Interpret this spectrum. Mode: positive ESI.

{"id": 1, "charge_state": "1+", "precursor": 576.3240, "mz": [72.0446, 87.0440, 89.0596, 98.0600, 102.0548, 118.0497, 133.0857, 144.0653, 530.3165, 576.3221], "intensity": [100, 12, 75, 15, 8, 14, 24, 9, 15, 73], "ion": ["C3H6NO+", "C4H7O2+", "C4H9O2+", "C5H8NO+", "C4H8NO2+", "C4H8NO3+", "", "C6H10NO3+", "C23H48NO12+ (CH2O2 lost)", "C24H50NO14+ (precursor)"]}
Call: Tentative composition C24H50NO14+. Another ion of the same compound would help confirm this. Retention 2.5 min.

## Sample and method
Organism or sample type: Homo sapiens
Mass spectrometer: Q Exactive
Study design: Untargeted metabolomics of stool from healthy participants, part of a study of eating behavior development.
Material: stool
Method: C18 RP-UHPLC, Q Exactive, positive mode
Clinical group: healthy
Extract: ethanol-water (9:1)
Project: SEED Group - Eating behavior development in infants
Keywords: Metabolomics
MassIVE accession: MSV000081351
